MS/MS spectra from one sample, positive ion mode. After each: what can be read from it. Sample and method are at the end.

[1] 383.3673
[81.070 : 2 <C6H9+>, 95.085 : 3 <C7H11+>, 107.086 : 2 <C8H11+>, 109.100 : 2 <C8H13+>, 119.085 : 2 <C9H11+>, 121.101 : 3 <C9H13+>, 123.116 : 2 <C9H15+>, 133.100 : 3 <C10H13+>, 135.116 : 3 <C10H15+>, 147.116 : 4 <C11H15+>, 149.131 : 3 <C11H17+>, 161.131 : 4, 163.147 : 2 <C12H19+>, 175.147 : 4 <C13H19+>, 177.163 : 2 <C13H21+>, 189.163 : 5 <C14H21+ (C14H26 lost)>, 215.178 : 2 <C16H23+ (C12H24 lost)>, 217.195 : 2 <C16H25+ (C12H22 lost)>, 229.193 : 3 <C17H25+ (C11H22 lost)>, 257.226 : 2 <C19H29+ (C9H18 lost)>, 259.242 : 2 <C19H31+ (C9H16 lost)>, 271.240 : 3 <C20H31+ (C8H16 lost)>, 273.256 : 2 <C20H33+ (C8H14 lost)>, 287.273 : 5 <C21H35+ (C7H12 lost)>, 301.141 : 24, 301.288 : 17 <C22H37+ (C6H10 lost)>, 313.288 : 10 <C23H37+ (C5H10 lost)>, 383.367 : 100 <C28H47+ (precursor)>]
ID: Composition C28H47+; not identified further. This scan alone may not settle the call. RT 11.5 min.

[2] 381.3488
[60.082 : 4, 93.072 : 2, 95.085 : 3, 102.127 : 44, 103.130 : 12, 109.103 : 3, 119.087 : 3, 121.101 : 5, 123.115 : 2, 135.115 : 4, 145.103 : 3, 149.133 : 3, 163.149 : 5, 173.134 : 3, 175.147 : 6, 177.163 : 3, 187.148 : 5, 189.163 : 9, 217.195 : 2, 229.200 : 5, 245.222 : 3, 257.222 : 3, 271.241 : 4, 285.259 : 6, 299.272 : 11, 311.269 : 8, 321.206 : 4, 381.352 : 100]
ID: Tentative composition C28H45+. This scan alone may not settle the call. RT 11.8 min.

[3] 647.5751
[83.088 : 1, 109.100 : 1 <C8H13+>, 121.101 : 1 <C9H13+>, 159.115 : 1 <C12H15+>, 161.131 : 1, 185.138 : 1, 201.163 : 1 <C15H21+>, 211.144 : 1, 213.163 : 1 <C16H21+>, 241.203 : 1, 253.193 : 1 <C19H25+>, 257.225 : 1 <C19H29+>, 365.321 : 2 <C27H41+>, 367.334 : 1 <C27H43+>, 441.294 : 1, 497.436 : 1 <C34H57O2+ (C11H18 lost)>, 647.575 : 100 <C45H75O2+ (precursor)>]
ID: Tentative composition C45H75O2+. Class: Steroids and steroid derivatives. RT 11.6 min.
Ranked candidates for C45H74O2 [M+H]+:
CCCCCCCCC=CCCCCCCCC(=O)OC1CCC2(C)C(=CC=C3C2CCC2(C)C3CCC2C(C)CCC=C(C)C)C1: 10%
CCCCCC=CCC=CCCCCCCCC(=O)OC1CCC2(C)C(=CC=C3C2CCC2(C)C3CCC2C(C)CCCC(C)C)C1: 8%
CCCCCC=CCC=CCCCCCCCC(=O)OC1CCC2(C)C(=CCC3C2CCC2(C)C(C(C)CCC=C(C)C)CCC32)C1: 8%
CCCCCCCCC=CCC=CCCC(=O)OC1CCC2(C)C(=CCC3C2CCC2(C)C(C(C)C=CC(CC)C(C)C)CCC32)C1: 8%
C=C1CCC(OC(=O)CCCCCCCC=CCC=CCCCCC)CC1=CC=C1CCCC2(C)C1CCC2C(C)CCCC(C)C: 7%
other: 59%

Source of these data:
Organism: Homo sapiens
Strain: Huh7 Lok cell line
Treatment: oleic acid
Time: 24 h
Medium: delipidated serum DMEM
Method: QTOF positive mode
Genotype: GCKR wild type overexpression
Material: cells
Dose: 200 uM
Data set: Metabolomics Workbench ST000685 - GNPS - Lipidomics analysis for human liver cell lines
Keywords: Metabolomics Workbench, ST000685, MS analysis
